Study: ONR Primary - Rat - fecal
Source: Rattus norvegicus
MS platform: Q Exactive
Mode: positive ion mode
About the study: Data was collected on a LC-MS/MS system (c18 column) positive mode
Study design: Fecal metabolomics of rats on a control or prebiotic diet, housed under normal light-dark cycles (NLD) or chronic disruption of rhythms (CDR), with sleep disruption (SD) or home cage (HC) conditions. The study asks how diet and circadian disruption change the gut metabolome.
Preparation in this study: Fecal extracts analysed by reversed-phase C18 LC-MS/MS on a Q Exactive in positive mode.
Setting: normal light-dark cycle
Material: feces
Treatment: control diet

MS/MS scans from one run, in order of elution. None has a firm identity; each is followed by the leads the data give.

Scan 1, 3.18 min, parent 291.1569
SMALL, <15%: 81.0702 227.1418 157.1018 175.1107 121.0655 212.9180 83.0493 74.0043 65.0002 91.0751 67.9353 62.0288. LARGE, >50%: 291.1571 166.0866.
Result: Losses from the precursor: CH2O2 + H2O to 227.1418. Low-mass fragments fit 91.0751 C4H11O2+, 83.0493 C5H7O+, 81.0702 C6H9+.

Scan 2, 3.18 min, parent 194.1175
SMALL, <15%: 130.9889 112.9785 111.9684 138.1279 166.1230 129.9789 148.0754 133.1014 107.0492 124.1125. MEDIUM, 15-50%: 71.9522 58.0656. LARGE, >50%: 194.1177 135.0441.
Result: Likely formula C11H16NO2 ([M]+, ion C11H16NO2+).
Structure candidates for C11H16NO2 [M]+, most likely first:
  (4-carboxyphenyl)methyl-trimethylazanium, C[N+](C)(C)Cc1ccc(C(=O)O)cc1 48%
  (3-carboxyphenyl)methyl-trimethylazanium, C[N+](C)(C)Cc1cccc(C(=O)O)c1 3%
  not listed 49%
Peaks:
  194.1177 C11H16NO2+ (precursor)
  166.1230 C10H16NO+
  148.0754 C9H10NO+
  138.1279 C9H16N+
  135.0441 C8H7O2+
  133.1014 C10H13+
  124.1125 C8H14N+
  107.0492 C7H7O+
  58.0656 C3H8N+

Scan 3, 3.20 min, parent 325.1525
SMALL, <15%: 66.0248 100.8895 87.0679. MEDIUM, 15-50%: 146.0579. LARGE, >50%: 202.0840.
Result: Likely formula C17H22N2O3 ([M+Na]+, ion C17H22N2NaO3+).
Peaks:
  202.0840 C10H13NNaO2+
  146.0579 C7H9NNaO+

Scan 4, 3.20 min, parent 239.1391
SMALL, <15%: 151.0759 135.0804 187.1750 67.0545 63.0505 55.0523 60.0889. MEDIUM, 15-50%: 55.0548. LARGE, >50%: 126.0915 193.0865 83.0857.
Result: Likely formula C12H18N2O3 ([M+H]+, ion C12H19N2O3+). This scan alone may not settle the call.
Peaks:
  193.0865 C11H13O3+
  151.0759 C9H11O2+
  135.0804 C9H11O+
  126.0915 C7H12NO+
  83.0857 C6H11+
  67.0545 C5H7+
  55.0548 C4H7+

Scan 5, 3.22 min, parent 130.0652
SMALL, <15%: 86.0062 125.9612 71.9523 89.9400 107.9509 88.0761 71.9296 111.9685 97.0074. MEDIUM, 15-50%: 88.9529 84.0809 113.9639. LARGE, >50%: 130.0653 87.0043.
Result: Unknown.

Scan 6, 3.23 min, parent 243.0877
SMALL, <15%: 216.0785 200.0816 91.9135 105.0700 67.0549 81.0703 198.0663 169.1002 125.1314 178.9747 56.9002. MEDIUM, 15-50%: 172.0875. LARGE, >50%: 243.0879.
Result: Likely lumichrome, Cc1cc2nc3[nH]c(=O)[nH]c(=O)c3nc2cc1C (C12H10N4O2, [M+H]+). Likely class: Pteridines and derivatives.
Structure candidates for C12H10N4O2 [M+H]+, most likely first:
  lumichrome, Cc1cc2nc3[nH]c(=O)[nH]c(=O)c3nc2cc1C 88%
  not listed 12%
Peaks:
  243.0879 C12H11N4O2+ (precursor)
  200.0816 C11H10N3O+
  198.0663 C11H8N3O+
  172.0875 C10H10N3+
  105.0700 C8H9+
  67.0549 C5H7+

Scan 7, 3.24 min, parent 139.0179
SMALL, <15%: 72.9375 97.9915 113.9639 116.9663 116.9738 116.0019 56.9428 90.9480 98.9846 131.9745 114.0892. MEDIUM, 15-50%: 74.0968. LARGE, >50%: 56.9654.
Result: Likely inorganic or metal-containing ion.

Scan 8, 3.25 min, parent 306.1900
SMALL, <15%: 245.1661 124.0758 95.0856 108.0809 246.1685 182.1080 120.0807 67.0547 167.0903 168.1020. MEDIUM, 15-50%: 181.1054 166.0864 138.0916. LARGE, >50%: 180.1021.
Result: Low-mass fragments fit 138.0916 C8H12NO+, 124.0758 C7H10NO+, 108.0809 C7H10N+, 95.0856 C7H11+.

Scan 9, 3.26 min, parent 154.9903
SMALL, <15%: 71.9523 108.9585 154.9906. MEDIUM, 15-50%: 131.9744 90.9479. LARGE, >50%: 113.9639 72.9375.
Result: Likely inorganic or metal-containing ion.

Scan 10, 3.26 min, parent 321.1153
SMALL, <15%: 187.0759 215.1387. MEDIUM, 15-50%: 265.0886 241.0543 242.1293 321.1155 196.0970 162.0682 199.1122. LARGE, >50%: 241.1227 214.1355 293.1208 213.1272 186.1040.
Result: Formula candidates: C17H21O4S+ 0.48. Losses from the precursor: CO to 293.1208.

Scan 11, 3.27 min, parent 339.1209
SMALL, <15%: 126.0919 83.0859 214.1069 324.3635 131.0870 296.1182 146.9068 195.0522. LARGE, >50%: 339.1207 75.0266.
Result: Ion formula C18H20NaO5+; adduct and structure open. Another ion of the same compound would help confirm this.

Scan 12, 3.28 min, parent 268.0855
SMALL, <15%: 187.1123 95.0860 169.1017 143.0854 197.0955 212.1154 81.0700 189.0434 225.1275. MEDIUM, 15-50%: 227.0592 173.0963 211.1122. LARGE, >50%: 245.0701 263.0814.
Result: Probably not a sample metabolite as such: calcium adduct ion, CaC11H18NO4+.

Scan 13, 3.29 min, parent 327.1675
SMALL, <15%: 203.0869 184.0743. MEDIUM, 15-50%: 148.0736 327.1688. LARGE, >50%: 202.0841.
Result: Tentative composition C17H24N2NaO3+.
Peaks:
  327.1688 C17H24N2NaO3+ (precursor)
  202.0841 C10H13NNaO2+
  148.0736 C7H11NNaO+

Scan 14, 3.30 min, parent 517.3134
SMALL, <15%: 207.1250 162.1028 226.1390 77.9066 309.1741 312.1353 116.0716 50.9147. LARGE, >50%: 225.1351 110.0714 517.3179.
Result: Formula candidates: C26H41N6O5+ 0.11. Low-mass fragments fit 162.1028 C9H12N3+, 110.0714 C5H8N3+. Often a marker: 110.0714 (histidine immonium); isomers are possible.

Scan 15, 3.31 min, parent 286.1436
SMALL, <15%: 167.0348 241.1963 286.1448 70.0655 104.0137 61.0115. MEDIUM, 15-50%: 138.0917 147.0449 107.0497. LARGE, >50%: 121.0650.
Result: Likely 3-(4-hydroxyphenyl)-N-[2-(4-hydroxyphenyl)ethyl]propanamide, O=C(CCc1ccc(O)cc1)NCCc1ccc(O)cc1 (C17H19NO3, [M+H]+). Likely class: Phenols.
Structure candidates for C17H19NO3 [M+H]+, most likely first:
  3-(4-hydroxyphenyl)-N-[2-(4-hydroxyphenyl)ethyl]propanamide, O=C(CCc1ccc(O)cc1)NCCc1ccc(O)cc1 70%
  not listed 30%
Peaks:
  286.1448 C17H20NO3+ (precursor)
  147.0449 C9H7O2+
  138.0917 C8H12NO+
  121.0650 C8H9O+
  107.0497 C7H7O+ hydroxybenzyl
  70.0655 C4H8N+

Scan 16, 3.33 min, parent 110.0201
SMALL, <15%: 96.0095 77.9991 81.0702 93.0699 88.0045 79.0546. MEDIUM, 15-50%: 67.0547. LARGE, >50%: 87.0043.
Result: Probably not a sample metabolite as such: magnesium adduct ion, MgC2H4N3O+. This scan alone may not settle the call.

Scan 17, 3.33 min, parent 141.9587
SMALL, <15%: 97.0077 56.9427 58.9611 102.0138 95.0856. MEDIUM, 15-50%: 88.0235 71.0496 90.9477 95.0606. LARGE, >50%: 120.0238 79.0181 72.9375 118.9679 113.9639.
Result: Likely inorganic or metal-containing ion. This scan alone may not settle the call.

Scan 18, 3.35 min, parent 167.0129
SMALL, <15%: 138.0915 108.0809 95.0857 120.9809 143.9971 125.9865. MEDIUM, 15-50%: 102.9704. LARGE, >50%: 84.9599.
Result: Likely inorganic or metal-containing ion.

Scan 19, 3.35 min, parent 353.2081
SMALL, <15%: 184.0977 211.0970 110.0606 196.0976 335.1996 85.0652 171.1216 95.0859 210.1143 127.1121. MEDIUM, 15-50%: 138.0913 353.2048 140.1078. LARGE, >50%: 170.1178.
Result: Formula candidates: C18H29N2O5+ 0.63. If right, neutral C18H28N2O5, [M+H]+. Under C18H29N2O5+: main product ions: 211.0970 C11H15O4+, 196.0976 C10H14NO3+, 184.0977 C9H14NO3+, 170.1178 C9H16NO2+, 140.1078 C8H14NO+, 138.0913 C8H12NO+, 110.0606 C6H8NO+, 85.0652 C5H9O+.

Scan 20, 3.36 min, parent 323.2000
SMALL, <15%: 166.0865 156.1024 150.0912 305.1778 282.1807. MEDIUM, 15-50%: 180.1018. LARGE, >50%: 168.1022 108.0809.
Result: Low-mass fragments fit 108.0809 C7H10N+.

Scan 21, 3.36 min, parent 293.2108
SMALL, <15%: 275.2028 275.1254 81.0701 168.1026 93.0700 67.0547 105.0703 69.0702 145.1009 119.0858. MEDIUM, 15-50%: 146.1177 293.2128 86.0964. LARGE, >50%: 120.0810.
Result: Low-mass fragments fit 93.0700 C7H9+, 86.0964 C5H12N+, 81.0701 C6H9+, 67.0547 C5H7+. Often a marker: 86.0964 (leucine or isoleucine immonium); isomers are possible.

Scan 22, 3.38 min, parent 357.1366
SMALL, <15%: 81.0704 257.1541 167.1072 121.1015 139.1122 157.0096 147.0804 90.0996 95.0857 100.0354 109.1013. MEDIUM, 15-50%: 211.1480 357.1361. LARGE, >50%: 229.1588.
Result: Tentative composition C17H25O6S+. This scan alone may not settle the call.
Peaks:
  357.1361 C17H25O6S+ (precursor)
  257.1541 C17H21O2+
  229.1588 C16H21O+
  211.1480 C16H19+
  167.1072 C10H15O2+
  147.0804 C10H11O+
  139.1122 C9H15O+
  121.1015 C9H13+
  109.1013 C8H13+
  95.0857 C7H11+
  81.0704 C6H9+

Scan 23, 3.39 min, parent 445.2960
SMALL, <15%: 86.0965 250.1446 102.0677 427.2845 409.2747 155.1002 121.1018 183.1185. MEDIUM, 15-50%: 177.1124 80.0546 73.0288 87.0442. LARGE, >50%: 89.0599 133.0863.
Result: Low-mass fragments fit 133.0863 C6H13O3+, 121.1018 C9H13+, 89.0599 C4H9O2+, 87.0442 C4H7O2+, 86.0965 C5H12N+, 73.0288 C3H5O2+. Often a marker: 133.0863 (polyethylene glycol unit), 89.0599 (polyethylene glycol unit); isomers are possible.

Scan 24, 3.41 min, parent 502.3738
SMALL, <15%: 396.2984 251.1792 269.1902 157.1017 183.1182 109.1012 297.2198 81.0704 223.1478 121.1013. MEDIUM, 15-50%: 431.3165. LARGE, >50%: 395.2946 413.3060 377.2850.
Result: Likely formula C27H48O7 ([M+NH4]+, ion C27H52NO7+). Much of the strong signal is not assigned to this ion.

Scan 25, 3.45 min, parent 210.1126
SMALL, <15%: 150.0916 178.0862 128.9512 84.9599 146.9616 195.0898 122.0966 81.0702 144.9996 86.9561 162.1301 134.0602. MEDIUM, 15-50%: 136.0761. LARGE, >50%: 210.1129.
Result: Likely formula C11H15NO3 ([M+H]+, ion C11H16NO3+).
Peaks:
  210.1129 C11H16NO3+ (precursor)
  178.0862 C10H12NO2+
  150.0916 C9H12NO+
  136.0761 C8H10NO+
  134.0602 C8H8NO+
  122.0966 C8H12N+
  81.0702 C6H9+

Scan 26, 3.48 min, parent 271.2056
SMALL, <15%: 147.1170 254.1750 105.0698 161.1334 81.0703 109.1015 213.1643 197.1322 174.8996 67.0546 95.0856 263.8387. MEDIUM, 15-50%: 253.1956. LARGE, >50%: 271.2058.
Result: [M+H-H2O]+ of C19H28O2; best candidate, uncertain: androstanedione, CC12CCC3C(CCC4CC(=O)CCC43C)C1CCC2=O. Likely class: Steroids and steroid derivatives.
Structure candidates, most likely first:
  androstanedione, CC12CCC3C(CCC4CC(=O)CCC43C)C1CCC2=O as [M+H-H2O]+ 62%
  C=C1C=C2CCC3C(CCC4(C)C(=O)CCC34)C2CC1 as [M+H]+ 7%
  CC12CCC3C(CC=C4CCC(O)CC43C)C1CCC2=O as [M+H-H2O]+ 6%
  C=C1CC2(C)C(=O)CCC2C2CCC3=CCCCC3C12 as [M+H]+ 4%
  CC12CCC3C4CCC=CC4=CCC3(C)C1CCC2=O as [M+H]+ 3%
  not listed 18%
Peaks:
  271.2058 C19H27O+ (precursor)
  253.1956 C19H25+
  213.1643 C16H21+
  197.1322 C15H17+
  161.1334 C12H17+
  147.1170 C11H15+
  109.1015 C8H13+
  105.0698 C8H9+
  95.0856 C7H11+
  81.0703 C6H9+
  67.0546 C5H7+

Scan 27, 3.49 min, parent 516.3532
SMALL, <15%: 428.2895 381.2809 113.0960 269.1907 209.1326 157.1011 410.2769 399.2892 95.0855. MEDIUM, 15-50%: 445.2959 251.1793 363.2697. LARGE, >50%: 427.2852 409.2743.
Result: Likely formula C27H46O8 ([M+NH4]+, ion C27H50NO8+).
Peaks:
  445.2959 C27H41O5+
  427.2852 C27H39O4+
  399.2892 C26H39O3+
  269.1907 C19H25O+
  251.1793 C19H23+
  209.1326 C16H17+
  157.1011 C12H13+
  113.0960 C7H13O+
  95.0855 C7H11+

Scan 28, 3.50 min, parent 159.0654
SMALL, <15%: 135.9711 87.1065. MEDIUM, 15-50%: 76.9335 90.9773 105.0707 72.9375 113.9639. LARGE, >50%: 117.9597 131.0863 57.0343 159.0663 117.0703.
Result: Tentative composition C7H11O4+. This scan alone may not settle the call.

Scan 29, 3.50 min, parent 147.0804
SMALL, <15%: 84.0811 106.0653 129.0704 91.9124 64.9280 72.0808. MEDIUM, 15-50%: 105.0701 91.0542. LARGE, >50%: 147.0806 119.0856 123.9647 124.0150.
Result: Losses from the precursor: H2O to 129.0704, CO to 119.0856, C2H2O to 105.0701. Low-mass fragments fit 129.0704 C10H9+, 119.0856 C9H11+, 106.0653 C7H8N+, 105.0701 C8H9+, 91.0542 C7H7+, 84.0811 C5H10N+, 72.0808 C4H10N+. Often a marker: 91.0542 (benzyl or tropylium), 84.0811 (lysine or pipecolate immonium); isomers are possible.
